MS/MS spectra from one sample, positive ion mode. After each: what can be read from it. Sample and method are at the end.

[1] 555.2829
mz=69.0705 int=14 C5H9+
mz=81.0705 int=28 C6H9+
mz=83.0862 int=17 C6H11+
mz=95.0861 int=19 C7H11+
mz=97.1016 int=16 C7H13+
mz=109.1015 int=18 C8H13+
mz=121.1013 int=40 C9H13+
mz=123.1168 int=13 C9H15+
mz=135.1168 int=36 C10H15+
mz=137.1325 int=15 C10H17+
mz=149.1324 int=15 C11H17+
mz=216.8577 int=20
mz=216.8710 int=26
mz=219.2106 int=60 C16H27+
mz=237.2212 int=100 C16H29O+
mz=255.2319 int=18 C16H31O2+
mz=311.2577 int=83 C19H35O3+
mz=329.2685 int=32 C19H37O4+
Which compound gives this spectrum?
Ion C25H47O11S+, likely [M+H]+ of C25H46O11S; structure open. Likely class: Glycerolipids. RT = 9.9 min

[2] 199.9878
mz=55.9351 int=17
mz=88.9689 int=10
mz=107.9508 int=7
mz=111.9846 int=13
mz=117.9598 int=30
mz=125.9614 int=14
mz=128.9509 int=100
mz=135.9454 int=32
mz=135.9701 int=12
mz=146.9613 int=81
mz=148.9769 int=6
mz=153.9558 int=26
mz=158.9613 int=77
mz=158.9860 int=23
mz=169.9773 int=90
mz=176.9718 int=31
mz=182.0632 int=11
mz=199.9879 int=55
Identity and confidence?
Reads as inorganic or metal-containing ion. RT = 9.9 min

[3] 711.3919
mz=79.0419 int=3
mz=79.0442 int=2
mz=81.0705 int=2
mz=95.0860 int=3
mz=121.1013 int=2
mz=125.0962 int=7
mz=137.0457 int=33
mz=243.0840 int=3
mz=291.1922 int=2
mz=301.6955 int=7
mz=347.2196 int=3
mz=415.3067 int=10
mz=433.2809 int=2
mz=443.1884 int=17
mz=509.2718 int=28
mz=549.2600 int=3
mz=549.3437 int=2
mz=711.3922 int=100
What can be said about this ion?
Small ions: 137.0457 C5H5N4O+, 125.0962 C8H13O+, 121.1013 C9H13+, 95.0860 C7H11+, 81.0705 C6H9+. Candidate ion formulas, none certain: C33H55N6O11+, score 0.10. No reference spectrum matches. RT = 9.9 min

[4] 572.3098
mz=81.0704 int=21 C6H9+
mz=83.0861 int=16 C6H11+
mz=95.0860 int=21 C7H11+
mz=97.1015 int=13 C7H13+
mz=107.0858 int=8 C8H11+
mz=109.1015 int=16 C8H13+
mz=121.1014 int=24 C9H13+
mz=123.1170 int=19 C9H15+
mz=135.1168 int=30 C10H15+
mz=137.1324 int=13 C10H17+
mz=149.1324 int=12 C11H17+
mz=219.2107 int=54 C16H27+
mz=237.2212 int=100 C16H29O+
mz=255.2316 int=18 C16H31O2+
mz=301.6860 int=14
mz=311.2578 int=96 C19H35O3+
mz=329.2683 int=64 C19H37O4+
mz=536.3565 int=12
Annotation?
Probably SQMG 16:1, C25H46O11S, as [M+NH4]+. RT = 10.0 min

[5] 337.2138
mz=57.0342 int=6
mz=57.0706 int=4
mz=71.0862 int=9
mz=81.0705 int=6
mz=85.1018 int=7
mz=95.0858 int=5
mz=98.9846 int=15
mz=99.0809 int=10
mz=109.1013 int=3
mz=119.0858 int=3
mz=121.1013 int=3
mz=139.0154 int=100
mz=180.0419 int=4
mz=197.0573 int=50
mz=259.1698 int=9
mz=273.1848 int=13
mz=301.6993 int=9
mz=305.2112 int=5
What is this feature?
Small ions: 99.0809 C6H11O+, 85.1018 C6H13+. Candidate ion formulas, none certain: C16H34O5P+, score 0.48. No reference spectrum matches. RT = 10.1 min

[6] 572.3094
mz=69.0706 int=13 C5H9+
mz=81.0704 int=19 C6H9+
mz=83.0860 int=22 C6H11+
mz=95.0861 int=16 C7H11+
mz=97.1017 int=14 C7H13+
mz=109.1016 int=15 C8H13+
mz=121.1014 int=35 C9H13+
mz=123.1169 int=16 C9H15+
mz=135.1171 int=28 C10H15+
mz=149.1326 int=18 C11H17+
mz=217.2335 int=44
mz=217.2472 int=18
mz=219.2106 int=49 C16H27+
mz=237.2212 int=100 C16H29O+
mz=255.2325 int=19 C16H31O2+
mz=311.2578 int=91 C19H35O3+
mz=329.2684 int=61 C19H37O4+
mz=537.2720 int=11
Which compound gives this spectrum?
Probably SQMG 16:1, C25H46O11S, as [M+NH4]+. RT = 10.1 min

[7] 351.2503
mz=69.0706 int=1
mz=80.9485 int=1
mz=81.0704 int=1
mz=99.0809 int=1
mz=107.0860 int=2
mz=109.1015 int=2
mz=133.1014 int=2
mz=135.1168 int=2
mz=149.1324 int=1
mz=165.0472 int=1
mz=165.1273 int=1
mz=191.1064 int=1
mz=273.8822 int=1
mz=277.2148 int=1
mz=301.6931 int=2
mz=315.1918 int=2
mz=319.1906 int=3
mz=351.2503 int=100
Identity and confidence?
The ion is C19H36NaO4+. This ion alone may not settle the call. RT = 10.1 min

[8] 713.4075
mz=69.0704 int=3 C5H9+
mz=91.0394 int=3 C3H7O3+
mz=91.8993 int=2
mz=95.0861 int=3 C7H11+
mz=95.8600 int=2
mz=109.1016 int=2 C8H13+
mz=127.0389 int=2 C6H7O3+
mz=169.1027 int=2
mz=243.0839 int=4 C9H16NaO6+
mz=252.1852 int=2
mz=293.2087 int=3 C16H30NaO3+
mz=301.6934 int=16
mz=443.1881 int=19
mz=511.2874 int=36 C25H44NaO9+
mz=528.4655 int=3
mz=546.5603 int=3
mz=548.2285 int=2
mz=713.4083 int=100 C35H62NaO13+ (precursor)
Annotation?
Ion C35H62NaO13+, likely [M+Na]+ of C35H62O13; structure open. A better scan would help confirm this. RT = 10.1 min

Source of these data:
Species named by the depositors: Synechococcus and Environmental
MS platform: Q-Exactive HF
Preparation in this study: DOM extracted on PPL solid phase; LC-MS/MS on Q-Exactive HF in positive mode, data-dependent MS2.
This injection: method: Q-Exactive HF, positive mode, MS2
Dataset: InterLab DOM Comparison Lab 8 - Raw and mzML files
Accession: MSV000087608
